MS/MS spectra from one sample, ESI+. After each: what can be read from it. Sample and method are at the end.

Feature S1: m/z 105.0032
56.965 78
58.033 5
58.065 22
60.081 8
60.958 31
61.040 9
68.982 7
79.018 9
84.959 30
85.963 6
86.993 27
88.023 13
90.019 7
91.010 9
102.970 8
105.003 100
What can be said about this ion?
Precursor loses H2O to 86.993. It comes off at 344 s. CE 40.

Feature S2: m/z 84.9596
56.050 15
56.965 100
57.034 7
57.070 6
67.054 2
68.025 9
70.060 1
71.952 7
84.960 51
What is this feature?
Reads as inorganic or metal-containing ion. This scan alone may not settle the call. (p = 0.78). It comes off at 344 s. CE 40.

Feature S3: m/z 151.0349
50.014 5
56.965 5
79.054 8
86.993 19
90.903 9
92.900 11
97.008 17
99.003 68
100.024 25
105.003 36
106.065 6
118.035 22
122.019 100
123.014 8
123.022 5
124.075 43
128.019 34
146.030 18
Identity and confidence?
Reads as magnesium adduct ion (MgC5H7N2O2+). (p = 0.52). It comes off at 345 s. CE 40.

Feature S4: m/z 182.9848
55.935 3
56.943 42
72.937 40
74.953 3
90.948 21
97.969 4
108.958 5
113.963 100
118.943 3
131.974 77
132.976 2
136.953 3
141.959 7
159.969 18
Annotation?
Reads as inorganic or metal-containing ion. (p = 0.80). It comes off at 346 s. CE 40.

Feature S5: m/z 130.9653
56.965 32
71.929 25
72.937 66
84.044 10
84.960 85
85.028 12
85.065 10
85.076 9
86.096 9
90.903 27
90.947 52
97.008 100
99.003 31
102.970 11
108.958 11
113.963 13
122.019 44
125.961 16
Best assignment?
Reads as inorganic or metal-containing ion. (p = 0.80). It comes off at 346 s. CE 40.

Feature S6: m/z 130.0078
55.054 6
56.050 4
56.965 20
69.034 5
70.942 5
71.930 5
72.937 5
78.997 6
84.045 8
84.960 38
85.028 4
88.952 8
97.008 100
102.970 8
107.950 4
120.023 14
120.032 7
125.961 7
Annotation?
No confident match or formula. The spectrum may be mixed. It comes off at 347 s. CE 40.

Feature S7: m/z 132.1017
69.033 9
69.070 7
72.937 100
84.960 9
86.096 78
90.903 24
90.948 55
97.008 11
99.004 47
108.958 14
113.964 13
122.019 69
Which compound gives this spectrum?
Composition C6H14NO2+; not identified further. Much of the strong signal is not assigned to this ion. The spectrum may be mixed. It comes off at 347 s. CE 40.

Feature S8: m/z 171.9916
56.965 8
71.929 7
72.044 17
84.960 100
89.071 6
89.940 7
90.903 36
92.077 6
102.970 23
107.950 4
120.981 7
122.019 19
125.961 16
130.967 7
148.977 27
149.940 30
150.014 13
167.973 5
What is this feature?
Reads as inorganic or metal-containing ion. (p = 0.80). It comes off at 348 s. CE 40.

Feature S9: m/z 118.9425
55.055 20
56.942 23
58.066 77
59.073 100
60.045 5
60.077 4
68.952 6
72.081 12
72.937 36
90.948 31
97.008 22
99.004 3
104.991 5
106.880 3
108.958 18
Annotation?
Reads as iron adduct ion (FeCH3O3+). (p = 0.97). It comes off at 348 s. CE 40.

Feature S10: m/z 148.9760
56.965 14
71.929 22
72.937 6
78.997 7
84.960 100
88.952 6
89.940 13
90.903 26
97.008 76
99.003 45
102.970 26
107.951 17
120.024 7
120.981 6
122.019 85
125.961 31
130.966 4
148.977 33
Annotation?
Reads as inorganic or metal-containing ion. (p = 0.80). It comes off at 349 s. CE 40.

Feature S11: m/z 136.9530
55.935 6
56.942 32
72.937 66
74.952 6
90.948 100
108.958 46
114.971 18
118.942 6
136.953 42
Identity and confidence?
Reads as inorganic or metal-containing ion. (p = 0.80). It comes off at 349 s. CE 40.

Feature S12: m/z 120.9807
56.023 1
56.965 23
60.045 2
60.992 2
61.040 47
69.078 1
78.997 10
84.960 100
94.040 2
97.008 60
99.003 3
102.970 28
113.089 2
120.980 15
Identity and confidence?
Reads as inorganic or metal-containing ion. (p = 0.80). It comes off at 349 s. CE 40.

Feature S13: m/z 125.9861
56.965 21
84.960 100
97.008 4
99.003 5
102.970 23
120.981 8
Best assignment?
Reads as inorganic or metal-containing ion. (p = 0.80). It comes off at 349 s. CE 40.

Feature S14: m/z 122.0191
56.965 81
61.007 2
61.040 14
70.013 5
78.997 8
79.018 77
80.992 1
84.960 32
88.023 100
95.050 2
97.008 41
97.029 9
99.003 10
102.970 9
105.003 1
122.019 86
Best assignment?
Not annotated. It comes off at 350 s. CE 40.

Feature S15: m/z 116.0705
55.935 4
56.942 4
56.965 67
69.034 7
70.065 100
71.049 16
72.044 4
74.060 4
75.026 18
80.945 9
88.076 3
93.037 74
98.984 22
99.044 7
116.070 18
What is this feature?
Tentative composition C5H10NO2+. Much of the strong signal is not assigned to this ion. The spectrum may be mixed. It comes off at 350 s. CE 40.

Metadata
Sample origin: Canis lupus familiaris
Acquired on: Thermo Q Exactive Orbitrap
Sample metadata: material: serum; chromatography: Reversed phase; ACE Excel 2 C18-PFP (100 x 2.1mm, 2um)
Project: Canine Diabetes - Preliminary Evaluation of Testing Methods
